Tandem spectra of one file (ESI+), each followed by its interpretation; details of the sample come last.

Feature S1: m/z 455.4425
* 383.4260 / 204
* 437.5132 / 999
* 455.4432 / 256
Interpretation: Tentative composition C29H59O3+. This scan alone may not settle the call. Much of the strong signal is not assigned to this ion. Retention 59.9 min.

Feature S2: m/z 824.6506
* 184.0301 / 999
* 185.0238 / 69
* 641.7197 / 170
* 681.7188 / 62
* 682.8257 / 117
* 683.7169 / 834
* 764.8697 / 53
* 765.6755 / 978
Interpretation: Tentative composition C48H91NO7P+. This scan alone may not settle the call. Much of the strong signal is not assigned to this ion. Retention 60.0 min.

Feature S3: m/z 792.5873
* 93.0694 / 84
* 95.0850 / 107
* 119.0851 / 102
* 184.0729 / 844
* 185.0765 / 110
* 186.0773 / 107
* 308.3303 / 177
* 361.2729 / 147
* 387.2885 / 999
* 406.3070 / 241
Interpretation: Tentative composition C46H83NO7P+. Likely class: Glycerophospholipids. Retention 60.0 min.
Peaks:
- 93.0694: C7H9+
- 95.0850: C7H11+
- 119.0851: C9H11+
- 184.0729: C5H15NO4P+
- 308.3303: C21H42N+
- 361.2729: C23H37O3+
- 387.2885: C25H39O3+
- 406.3070: C21H45NO4P+

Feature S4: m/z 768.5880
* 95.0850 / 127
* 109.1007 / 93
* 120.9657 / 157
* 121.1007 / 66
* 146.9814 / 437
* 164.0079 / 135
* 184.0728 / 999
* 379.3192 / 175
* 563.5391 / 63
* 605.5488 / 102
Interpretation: Tentatively the lipid PC 36:2 (C44H84NO8P, [M+H-H2O]+). This scan alone may not settle the call. Retention 60.1 min.
Peaks:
- 95.0850: C7H11+
- 109.1007: C8H13+
- 121.1007: C9H13+
- 184.0728: C5H15NO4P+
- 379.3192: C24H43O3+
- 563.5391: C37H71O3+
- 605.5488: C39H73O4+

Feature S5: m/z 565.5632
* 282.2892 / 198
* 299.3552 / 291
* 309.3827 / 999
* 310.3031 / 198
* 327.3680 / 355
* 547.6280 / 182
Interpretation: Composition C36H73N2O2+; not identified further. This scan alone may not settle the call. Much of the strong signal is not assigned to this ion. Retention 60.3 min.

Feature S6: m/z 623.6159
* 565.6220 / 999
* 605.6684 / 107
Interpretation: Tentative composition C38H79N4O2+. This scan alone may not settle the call. Retention 60.3 min.

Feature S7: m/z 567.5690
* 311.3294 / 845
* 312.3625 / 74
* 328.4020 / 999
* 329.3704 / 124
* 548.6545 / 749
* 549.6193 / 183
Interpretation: Tentative composition C36H73N2O2+. The selected precursor is its M+2 isotope peak. Retention 60.4 min.

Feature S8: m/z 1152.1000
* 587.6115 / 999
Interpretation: Composition C72H144N4NaO4+; not identified further. Another ion of the same compound would help confirm this. Much of the strong signal is not assigned to this ion. Retention 60.5 min.

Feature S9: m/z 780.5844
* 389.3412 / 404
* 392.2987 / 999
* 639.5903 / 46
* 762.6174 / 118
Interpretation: Tentative composition C45H83NO7P+. This scan alone may not settle the call. Retention 60.5 min.

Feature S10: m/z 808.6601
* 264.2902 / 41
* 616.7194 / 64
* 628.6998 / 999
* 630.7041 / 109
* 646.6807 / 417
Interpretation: Composition C48H90NO8+; not identified further. This scan alone may not settle the call. Much of the strong signal is not assigned to this ion. Retention 60.5 min.

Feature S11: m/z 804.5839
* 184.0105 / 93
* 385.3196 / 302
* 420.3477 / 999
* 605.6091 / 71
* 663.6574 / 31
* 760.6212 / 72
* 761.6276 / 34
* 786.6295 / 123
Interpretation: Composition C47H83NO7P+; not identified further. Likely class: Glycerophospholipids. This scan alone may not settle the call. Retention 60.5 min.
Peaks:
- 420.3477: C26H46NO3+

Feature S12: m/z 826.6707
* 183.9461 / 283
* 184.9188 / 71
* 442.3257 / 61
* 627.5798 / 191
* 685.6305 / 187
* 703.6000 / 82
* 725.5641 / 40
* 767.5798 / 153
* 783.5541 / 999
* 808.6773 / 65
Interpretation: Tentative composition C48H92NO9+. This scan alone may not settle the call. Much of the strong signal is not assigned to this ion. Retention 60.5 min.

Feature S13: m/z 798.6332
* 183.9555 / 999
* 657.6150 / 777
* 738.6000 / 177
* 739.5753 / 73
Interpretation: Tentative composition C46H89NO7P+. This scan alone may not settle the call. Retention 60.5 min.
Peaks:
- 657.6150: C44H81O3+

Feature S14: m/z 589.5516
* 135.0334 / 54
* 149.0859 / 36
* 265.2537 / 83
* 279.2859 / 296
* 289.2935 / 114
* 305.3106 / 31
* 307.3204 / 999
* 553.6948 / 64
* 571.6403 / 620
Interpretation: Composition C39H73O3+; not identified further. This scan alone may not settle the call. Retention 60.6 min.

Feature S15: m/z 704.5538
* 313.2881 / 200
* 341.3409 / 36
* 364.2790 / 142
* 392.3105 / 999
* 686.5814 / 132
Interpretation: Composition C39H79NO7P+; not identified further. This scan alone may not settle the call. Retention 60.6 min.

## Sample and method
Source: Homo sapiens
Mass spectrometer: LTQ Orbitrap Velos
Material: Calu-3 2B4 cells
Method: lipidomics, positive mode
Time: 3 hours
Treatment: MERS-CoV delta16 mutant infection
Data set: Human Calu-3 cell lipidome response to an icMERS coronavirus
